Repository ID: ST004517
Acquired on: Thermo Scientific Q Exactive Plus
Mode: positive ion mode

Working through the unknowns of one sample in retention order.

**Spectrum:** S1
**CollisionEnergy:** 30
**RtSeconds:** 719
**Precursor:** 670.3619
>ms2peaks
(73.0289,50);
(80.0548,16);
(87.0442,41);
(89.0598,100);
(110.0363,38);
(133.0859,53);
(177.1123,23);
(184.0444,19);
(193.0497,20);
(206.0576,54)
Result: Candidate ion formulas, none certain: C34H56NO10S+ (82% of fragment height). Small ions: 89.0598 C4H9O2+, 87.0442 C4H7O2+, 73.0289 C3H5O2+.

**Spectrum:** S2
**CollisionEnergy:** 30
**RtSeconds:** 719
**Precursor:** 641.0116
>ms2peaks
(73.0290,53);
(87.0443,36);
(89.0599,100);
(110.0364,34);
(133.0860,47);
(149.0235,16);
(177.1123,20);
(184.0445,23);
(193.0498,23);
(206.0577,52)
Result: Candidate ion formulas, none certain: C20H17O24+ (75% of fragment height). Assuming C20H17O24+: fragments: 193.0498 C10H9O4+, 149.0235 C8H5O3+, 89.0599 C4H9O2+, 87.0443 C4H7O2+, 73.0290 C3H5O2+.

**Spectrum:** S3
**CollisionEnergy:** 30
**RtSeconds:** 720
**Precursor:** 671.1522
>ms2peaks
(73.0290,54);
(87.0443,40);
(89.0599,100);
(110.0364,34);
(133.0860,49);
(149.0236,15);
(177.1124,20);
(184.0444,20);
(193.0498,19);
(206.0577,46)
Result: Candidate ion formulas, none certain: C22H31N4O20+ (85% of fragment height). Small ions: 89.0599 C4H9O2+, 87.0443 C4H7O2+, 73.0290 C3H5O2+.

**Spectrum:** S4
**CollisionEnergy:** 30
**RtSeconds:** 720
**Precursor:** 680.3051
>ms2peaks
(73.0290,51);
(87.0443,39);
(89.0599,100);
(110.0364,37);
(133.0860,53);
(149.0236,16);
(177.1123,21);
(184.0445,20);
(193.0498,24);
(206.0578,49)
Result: Small ions: 89.0599 C4H9O2+, 87.0443 C4H7O2+, 73.0290 C3H5O2+.

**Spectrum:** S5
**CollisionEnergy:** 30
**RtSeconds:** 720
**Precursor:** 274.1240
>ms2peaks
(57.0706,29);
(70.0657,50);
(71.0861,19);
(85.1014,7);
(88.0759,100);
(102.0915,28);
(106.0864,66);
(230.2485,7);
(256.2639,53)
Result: Small ions: 106.0864 C4H12NO2+, 102.0915 C5H12NO+, 88.0759 C4H10NO+, 85.1014 C6H13+, 71.0861 C5H11+, 70.0657 C4H8N+. The spectrum may be mixed.

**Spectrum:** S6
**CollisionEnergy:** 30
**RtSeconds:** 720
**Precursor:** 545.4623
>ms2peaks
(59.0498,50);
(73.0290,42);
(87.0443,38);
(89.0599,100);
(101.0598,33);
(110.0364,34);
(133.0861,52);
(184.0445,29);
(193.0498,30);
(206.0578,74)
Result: Small ions: 101.0598 C5H9O2+, 89.0599 C4H9O2+, 87.0443 C4H7O2+, 73.0290 C3H5O2+.

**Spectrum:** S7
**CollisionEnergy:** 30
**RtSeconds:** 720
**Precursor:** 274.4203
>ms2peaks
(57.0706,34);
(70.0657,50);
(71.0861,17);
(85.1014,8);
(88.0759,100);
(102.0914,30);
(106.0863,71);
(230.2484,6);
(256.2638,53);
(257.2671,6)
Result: Small ions: 71.0861 C5H11+, 70.0657 C4H8N+. The spectrum may be mixed.

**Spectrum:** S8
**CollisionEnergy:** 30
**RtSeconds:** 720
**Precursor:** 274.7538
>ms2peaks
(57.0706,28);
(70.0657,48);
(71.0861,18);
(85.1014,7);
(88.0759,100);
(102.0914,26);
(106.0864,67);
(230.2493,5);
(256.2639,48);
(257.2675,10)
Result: Small ions: 71.0861 C5H11+, 70.0657 C4H8N+.

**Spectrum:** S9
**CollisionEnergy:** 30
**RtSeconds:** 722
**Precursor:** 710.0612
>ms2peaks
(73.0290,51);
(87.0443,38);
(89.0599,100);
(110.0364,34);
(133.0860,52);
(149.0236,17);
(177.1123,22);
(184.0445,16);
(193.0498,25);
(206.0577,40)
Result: Small ions: 89.0599 C4H9O2+, 87.0443 C4H7O2+, 73.0290 C3H5O2+.

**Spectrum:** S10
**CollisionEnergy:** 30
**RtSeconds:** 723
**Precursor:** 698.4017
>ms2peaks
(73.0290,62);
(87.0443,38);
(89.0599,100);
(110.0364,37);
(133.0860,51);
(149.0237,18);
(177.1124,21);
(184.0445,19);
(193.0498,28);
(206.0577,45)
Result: Candidate ion formulas, none certain: C38H56N3O9+ (82% of fragment height). Small ions: 89.0599 C4H9O2+, 87.0443 C4H7O2+, 73.0290 C3H5O2+. The spectrum may be mixed.

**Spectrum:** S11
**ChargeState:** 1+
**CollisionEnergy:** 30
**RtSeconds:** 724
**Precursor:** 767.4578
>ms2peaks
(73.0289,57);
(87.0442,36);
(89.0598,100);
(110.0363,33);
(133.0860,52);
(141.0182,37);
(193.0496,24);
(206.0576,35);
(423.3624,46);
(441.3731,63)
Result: Likely Soyasaponin IV, CC1(C)CC(O)C2(C)CCC3(C)C(=CCC4C5(C)CCC(OC6OC(C(=O)O)C(O)C(O)C6OC6OCC(O)C(O)C6O)C(C)(CO)C5CCC43C)C2C1 or a close isomer (C41H66O13, [M+H]+). Class: Prenol lipids.
Peak assignments: m/z 441.3731 C30H49O2+; m/z 423.3624 C30H47O+; m/z 206.0576 C11H10O4+•; m/z 193.0496 C10H9O4+; m/z 141.0182 C6H5O4+; m/z 110.0363 C6H6O2+•; m/z 89.0598 C4H9O2+; m/z 87.0442 C4H7O2+; m/z 73.0289 C3H5O2+

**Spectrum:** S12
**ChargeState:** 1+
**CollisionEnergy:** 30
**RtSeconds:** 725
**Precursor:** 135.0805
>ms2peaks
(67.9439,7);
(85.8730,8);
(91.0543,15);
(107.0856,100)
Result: C9H11O+; most likely C9H10O as [M+H]+. No structure assigned.
Possible structures for C9H10O [M+H]+ (probability): 2,4-Dimethylbenzaldehyde, Cc1ccc(C=O)c(C)c1 0.41; 3,4-Dimethylbenzaldehyde, Cc1ccc(C=O)cc1C 0.12; 2,5-dimethylbenzaldehyde, Cc1ccc(C)c(C=O)c1 0.04; other 0.43
Peak assignments: m/z 107.0856 C8H11+; m/z 91.0543 C7H7+

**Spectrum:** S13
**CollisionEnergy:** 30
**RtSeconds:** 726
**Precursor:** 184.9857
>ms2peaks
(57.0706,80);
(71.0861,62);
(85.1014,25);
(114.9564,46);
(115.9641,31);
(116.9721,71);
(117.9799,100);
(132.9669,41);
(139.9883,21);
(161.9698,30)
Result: Reads as inorganic or metal-containing ion.

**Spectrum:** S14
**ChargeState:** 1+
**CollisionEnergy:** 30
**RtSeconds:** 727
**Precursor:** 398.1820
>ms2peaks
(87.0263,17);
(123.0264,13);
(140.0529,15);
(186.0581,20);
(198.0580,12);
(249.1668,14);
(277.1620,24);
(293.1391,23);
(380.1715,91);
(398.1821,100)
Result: Candidate ion formulas, none certain: C20H32NO3S2+ (96% of fragment height). Assuming C20H32NO3S2+: assigned ions: 380.1715 C20H30NO2S2+, 293.1391 C17H25S2+, 277.1620 C17H25OS+, 249.1668 C16H25S+, 198.0580 C9H12NO2S+, 186.0581 C8H12NO2S+, 140.0529 C7H10NS+, 123.0264 C7H7S+, 87.0263 C4H7S+. Neutral losses: H2O to 380.1715.

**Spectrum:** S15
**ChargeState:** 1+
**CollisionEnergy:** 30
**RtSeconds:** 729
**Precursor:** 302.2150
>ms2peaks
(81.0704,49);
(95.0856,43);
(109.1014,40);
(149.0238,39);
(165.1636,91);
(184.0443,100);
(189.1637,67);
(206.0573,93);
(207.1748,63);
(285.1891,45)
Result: Ion formula C16H32NO2S+; adduct and structure open. This scan alone may not settle the call.
Peak assignments: m/z 285.1891 C16H29O2S+; m/z 207.1748 C14H23O+; m/z 189.1637 C14H21+; m/z 165.1636 C12H21+; m/z 109.1014 C8H13+; m/z 95.0856 C7H11+; m/z 81.0704 C6H9+

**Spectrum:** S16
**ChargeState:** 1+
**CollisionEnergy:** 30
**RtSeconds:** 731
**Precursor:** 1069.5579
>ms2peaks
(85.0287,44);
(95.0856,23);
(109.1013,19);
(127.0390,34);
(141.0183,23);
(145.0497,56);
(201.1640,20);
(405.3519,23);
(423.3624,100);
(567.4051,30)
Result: Likely Soyasaponin bg, CC1=C(O)C(=O)CC(OC2CC(C)(C)CC3C4=CCC5C6(C)CCC(OC7OC(C(=O)O)C(O)C(O)C7OC7OC(CO)C(O)C(O)C7OC7OC(C)C(O)C(O)C7O)C(C)(CO)C6CCC5(C)C4(C)CCC23C)O1 or a close isomer (C54H84O21, [M+H]+).
Possible structures (probability): Soyasaponin bg, CC1=C(O)C(=O)CC(OC2CC(C)(C)CC3C4=CCC5C6(C)CCC(OC7OC(C(=O)O)C(O)C(O)C7OC7OC(CO)C(O)C(O)C7OC7OC(C)C(O)C(O)C7O)C(C)(CO)C6CCC5(C)C4(C)CCC23C)O1 as [M+H]+ 0.21; Primulic acid, CC1OC(OC2C(OC3CCC4(C)C(CCC5(C)C4CC=C4C6CC(C)(C)CCC6(CO)C(O)CC45C)C3(C)C)OC(C(=O)O)C(OC3OC(COC4OC(CO)C(O)C(O)C4O)C(O)C(O)C3O)C2O)C(O)C(O)C1O as [M+H-2H2O]+ 0.03; other 0.76
Peak assignments: m/z 423.3624 C30H47O+; m/z 405.3519 C30H45+; m/z 201.1640 C15H21+; m/z 145.0497 C6H9O4+; m/z 141.0183 C6H5O4+; m/z 127.0390 C6H7O3+; m/z 109.1013 C8H13+; m/z 95.0856 C7H11+; m/z 85.0287 C4H5O2+

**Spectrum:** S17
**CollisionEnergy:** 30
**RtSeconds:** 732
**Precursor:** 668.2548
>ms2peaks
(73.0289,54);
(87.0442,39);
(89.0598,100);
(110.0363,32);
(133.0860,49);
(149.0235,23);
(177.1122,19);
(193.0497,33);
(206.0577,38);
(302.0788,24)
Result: Ion formula probably C31H42NO15+. The spectrum may be mixed.
Peak assignments: m/z 302.0788 C16H14O6+•; m/z 206.0577 C11H10O4+•; m/z 193.0497 C10H9O4+; m/z 177.1122 C8H17O4+; m/z 149.0235 C8H5O3+; m/z 110.0363 C6H6O2+•; m/z 89.0598 C4H9O2+; m/z 87.0442 C4H7O2+; m/z 73.0289 C3H5O2+

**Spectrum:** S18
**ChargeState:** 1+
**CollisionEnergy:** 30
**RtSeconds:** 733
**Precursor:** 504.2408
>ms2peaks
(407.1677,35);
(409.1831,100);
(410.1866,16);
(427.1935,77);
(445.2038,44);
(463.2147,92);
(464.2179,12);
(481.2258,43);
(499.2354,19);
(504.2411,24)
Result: Candidate ion formulas, none certain: C27H38NO6S+ (70% of fragment height).

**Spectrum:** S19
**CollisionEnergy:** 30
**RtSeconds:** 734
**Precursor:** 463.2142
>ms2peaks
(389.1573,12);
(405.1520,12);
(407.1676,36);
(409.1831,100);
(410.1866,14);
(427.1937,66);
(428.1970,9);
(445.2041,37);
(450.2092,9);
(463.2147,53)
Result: Neutral losses: H2O to 445.2041, 2 H2O to 427.1937, 3 H2O to 409.1831.

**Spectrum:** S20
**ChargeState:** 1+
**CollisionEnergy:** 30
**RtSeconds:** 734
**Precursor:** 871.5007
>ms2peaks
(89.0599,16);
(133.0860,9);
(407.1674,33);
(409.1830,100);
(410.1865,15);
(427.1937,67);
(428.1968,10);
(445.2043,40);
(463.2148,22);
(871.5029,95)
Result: Small ions: 89.0599 C4H9O2+.

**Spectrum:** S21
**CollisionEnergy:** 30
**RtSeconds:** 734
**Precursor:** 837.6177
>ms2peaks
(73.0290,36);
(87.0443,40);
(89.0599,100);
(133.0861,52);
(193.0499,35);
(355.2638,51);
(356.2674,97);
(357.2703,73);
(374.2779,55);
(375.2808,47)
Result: Small ions: 89.0599 C4H9O2+, 87.0443 C4H7O2+, 73.0290 C3H5O2+.

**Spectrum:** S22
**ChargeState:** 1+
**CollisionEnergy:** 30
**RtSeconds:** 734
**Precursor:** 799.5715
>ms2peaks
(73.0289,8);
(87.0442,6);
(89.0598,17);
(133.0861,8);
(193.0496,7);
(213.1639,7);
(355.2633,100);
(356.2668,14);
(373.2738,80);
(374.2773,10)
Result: Ion formula probably C48H79O9+. Another ion of the same compound would help confirm this.
Peak assignments: m/z 373.2738 C24H37O3+; m/z 355.2633 C24H35O2+; m/z 213.1639 C16H21+; m/z 193.0496 C10H9O4+; m/z 87.0442 C4H7O2+; m/z 73.0289 C3H5O2+

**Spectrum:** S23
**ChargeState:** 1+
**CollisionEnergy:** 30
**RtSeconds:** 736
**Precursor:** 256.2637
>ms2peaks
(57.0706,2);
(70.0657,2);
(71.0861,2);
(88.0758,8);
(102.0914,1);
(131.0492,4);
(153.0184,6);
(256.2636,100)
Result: Tentatively 4-Dodecylmorpholine, CCCCCCCCCCCCN1CCOCC1 or a related isomer (C16H33NO, [M+H]+).
Possible structures (probability): 4-Dodecylmorpholine, CCCCCCCCCCCCN1CCOCC1 as [M+H]+ 0.13; Lauryldiethanolamine, CCCCCCCCCCCCN(CCO)CCO as [M+H-H2O]+ 0.04; other 0.83
Peak assignments: m/z 256.2636 C16H34NO+ (precursor); m/z 102.0914 C5H12NO+; m/z 88.0758 C4H10NO+; m/z 71.0861 C5H11+; m/z 70.0657 C4H8N+; m/z 57.0706 C4H9+

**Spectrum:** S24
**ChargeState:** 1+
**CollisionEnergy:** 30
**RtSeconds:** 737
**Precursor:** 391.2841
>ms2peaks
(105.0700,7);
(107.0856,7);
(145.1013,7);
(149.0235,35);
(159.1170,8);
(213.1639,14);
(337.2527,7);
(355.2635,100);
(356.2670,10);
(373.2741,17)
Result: Likely 12-Ketolithocholic acid, CC(CCC(=O)O)C1CCC2C3CCC4CC(O)CCC4(C)C3CC(=O)C12C or a close isomer (C24H38O4, [M+H]+). Class: Steroids and steroid derivatives.
Possible structures for C24H38O4 [M+H]+ (probability): 12-Ketolithocholic acid, CC(CCC(=O)O)C1CCC2C3CCC4CC(O)CCC4(C)C3CC(=O)C12C 0.19; 3beta-Hydroxy-11-oxo-5beta-cholan-24-oic Acid, CC(CCC(=O)O)C1CCC2C3CCC4CC(O)CCC4(C)C3C(=O)CC12C 0.12; 3alpha,7beta-Dihydroxy-5beta-chol-22-en-24-oic Acid, CC(C=CC(=O)O)C1CCC2C3C(O)CC4CC(O)CCC4(C)C3CCC12C 0.06; 7beta-Hydroxy-12-oxo-5beta-cholan-24-oic Acid, CC(CCC(=O)O)C1CCC2C3C(O)CC4CCCCC4(C)C3CC(=O)C12C 0.05; other 0.58
Peak assignments: m/z 373.2741 C24H37O3+; m/z 355.2635 C24H35O2+; m/z 337.2527 C24H33O+; m/z 213.1639 C16H21+; m/z 159.1170 C12H15+; m/z 149.0235 C8H5O3+; m/z 145.1013 C11H13+; m/z 107.0856 C8H11+; m/z 105.0700 C8H9+

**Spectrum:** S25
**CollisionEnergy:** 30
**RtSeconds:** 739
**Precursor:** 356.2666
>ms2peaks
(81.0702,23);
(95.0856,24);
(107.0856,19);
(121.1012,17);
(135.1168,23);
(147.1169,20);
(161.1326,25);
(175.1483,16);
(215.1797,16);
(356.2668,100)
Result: Ion formula C24H35O2+; adduct and structure open. Class: Steroids and steroid derivatives. What was isolated is the M+1 isotope of that ion.

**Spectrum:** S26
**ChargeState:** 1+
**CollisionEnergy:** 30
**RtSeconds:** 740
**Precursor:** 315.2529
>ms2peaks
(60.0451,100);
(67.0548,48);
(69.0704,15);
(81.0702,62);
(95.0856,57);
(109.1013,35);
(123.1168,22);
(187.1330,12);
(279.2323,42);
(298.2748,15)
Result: Ion formula C18H35O4+; adduct and structure open.
Peak assignments: m/z 279.2323 C18H31O2+; m/z 187.1330 C10H19O3+; m/z 123.1168 C9H15+; m/z 109.1013 C8H13+; m/z 95.0856 C7H11+; m/z 81.0702 C6H9+; m/z 69.0704 C5H9+; m/z 67.0548 C5H7+

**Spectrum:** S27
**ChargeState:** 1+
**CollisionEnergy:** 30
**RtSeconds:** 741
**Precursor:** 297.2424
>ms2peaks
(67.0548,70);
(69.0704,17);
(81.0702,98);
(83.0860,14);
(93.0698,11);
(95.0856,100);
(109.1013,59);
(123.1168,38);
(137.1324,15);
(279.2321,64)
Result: A weak lead: FA 18:1;O2, C18H34O4, [M+H-H2O]+.
Peak assignments: m/z 279.2321 C18H31O2+; m/z 137.1324 C10H17+; m/z 123.1168 C9H15+; m/z 109.1013 C8H13+; m/z 95.0856 C7H11+; m/z 93.0698 C7H9+; m/z 83.0860 C6H11+; m/z 81.0702 C6H9+; m/z 69.0704 C5H9+; m/z 67.0548 C5H7+

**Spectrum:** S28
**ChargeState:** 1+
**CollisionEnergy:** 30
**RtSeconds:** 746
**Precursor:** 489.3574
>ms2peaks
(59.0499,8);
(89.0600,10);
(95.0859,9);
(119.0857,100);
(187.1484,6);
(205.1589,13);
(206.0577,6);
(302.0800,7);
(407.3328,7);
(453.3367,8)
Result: C30H49O5+; most likely C30H48O5 as [M+H]+. No structure assigned. Class: Prenol lipids.
Possible structures for C30H48O5 [M+H]+ (probability): Asiatic Acid, CC1CCC2(C(=O)O)CCC3(C)C(=CCC4C5(C)CC(O)C(O)C(C)(CO)C5CCC43C)C2C1C 0.30; euscaphic acid, CC1CCC2(C(=O)O)CCC3(C)C(=CCC4C5(C)CC(O)C(O)C(C)(C)C5CCC43C)C2C1(C)O 0.22; bayogenin, CC1(C)CCC2(C(=O)O)CCC3(C)C(=CCC4C5(C)CC(O)C(O)C(C)(CO)C5CCC43C)C2C1 0.14; arjunic acid, CC1(C)CCC2(C(=O)O)CCC3(C)C(=CCC4C5(C)CC(O)C(O)C(C)(C)C5CCC43C)C2C1O 0.04; other 0.30
Peak assignments: m/z 453.3367 C30H45O3+; m/z 205.1589 C14H21O+; m/z 187.1484 C14H19+; m/z 119.0857 C9H11+; m/z 95.0859 C7H11+; m/z 59.0499 C3H7O+

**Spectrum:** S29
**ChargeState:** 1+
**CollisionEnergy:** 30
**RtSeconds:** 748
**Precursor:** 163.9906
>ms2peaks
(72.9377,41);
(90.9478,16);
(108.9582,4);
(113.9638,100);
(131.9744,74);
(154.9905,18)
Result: Reads as inorganic or metal-containing ion.

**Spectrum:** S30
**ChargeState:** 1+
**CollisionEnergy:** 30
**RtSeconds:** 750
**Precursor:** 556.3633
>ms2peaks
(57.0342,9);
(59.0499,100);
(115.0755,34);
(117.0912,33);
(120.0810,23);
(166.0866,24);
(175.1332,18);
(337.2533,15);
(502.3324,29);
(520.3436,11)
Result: Likely Phe-CA, CC(CCC(=O)NC(Cc1ccccc1)C(=O)O)C1CCC2C3C(O)CC4CC(O)CCC4(C)C3CC(O)C12C or a close isomer (C33H49NO6, [M+H]+). Class: Steroids and steroid derivatives.
Possible structures for C33H49NO6 [M+H]+ (probability): Phe-CA, CC(CCC(=O)NC(Cc1ccccc1)C(=O)O)C1CCC2C3C(O)CC4CC(O)CCC4(C)C3CC(O)C12C 0.18; other 0.82
Peak assignments: m/z 520.3436 C33H46NO4+; m/z 502.3324 C33H44NO3+; m/z 337.2533 C24H33O+; m/z 175.1332 C9H19O3+; m/z 166.0866 C9H12NO2+; m/z 120.0810 C8H10N+; m/z 117.0912 C6H13O2+; m/z 115.0755 C6H11O2+; m/z 59.0499 C3H7O+; m/z 57.0342 C3H5O+

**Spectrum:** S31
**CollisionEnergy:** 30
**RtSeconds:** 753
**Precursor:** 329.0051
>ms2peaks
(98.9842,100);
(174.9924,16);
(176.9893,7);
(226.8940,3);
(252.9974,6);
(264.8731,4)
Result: Ion formula probably C9H19Cl3O4P+. What was isolated is the M+2 isotope of that ion.

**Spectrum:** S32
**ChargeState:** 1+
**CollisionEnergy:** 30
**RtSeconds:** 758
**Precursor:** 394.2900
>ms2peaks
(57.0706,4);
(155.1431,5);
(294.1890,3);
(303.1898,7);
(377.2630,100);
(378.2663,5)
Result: Ion formula C21H37N4O3+; adduct and structure open. What was isolated is the M+1 isotope of that ion.

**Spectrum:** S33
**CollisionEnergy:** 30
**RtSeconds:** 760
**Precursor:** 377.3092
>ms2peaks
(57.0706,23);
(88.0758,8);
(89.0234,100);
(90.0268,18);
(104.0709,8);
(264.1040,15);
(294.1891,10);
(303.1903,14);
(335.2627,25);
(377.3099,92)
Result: Candidate ion formulas, none certain: C21H45O3S+ (27% of fragment height). Neutral losses: C3H6 to 335.2627. Small ions: 104.0709 C4H10NO2+, 89.0234 C3H5O3+, 88.0758 C4H10NO+.

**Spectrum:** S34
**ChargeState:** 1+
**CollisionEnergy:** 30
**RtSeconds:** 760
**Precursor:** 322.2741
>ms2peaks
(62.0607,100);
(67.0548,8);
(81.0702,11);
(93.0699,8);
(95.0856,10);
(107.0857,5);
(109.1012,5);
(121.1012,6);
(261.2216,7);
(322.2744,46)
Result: A weak lead: NAE 18:3, C20H35NO2, [M+H]+.
Peak assignments: m/z 322.2744 C20H36NO2+ (precursor); m/z 261.2216 C18H29O+; m/z 121.1012 C9H13+; m/z 109.1012 C8H13+; m/z 107.0857 C8H11+; m/z 95.0856 C7H11+; m/z 93.0699 C7H9+; m/z 81.0702 C6H9+; m/z 67.0548 C5H7+; m/z 62.0607 C2H8NO+
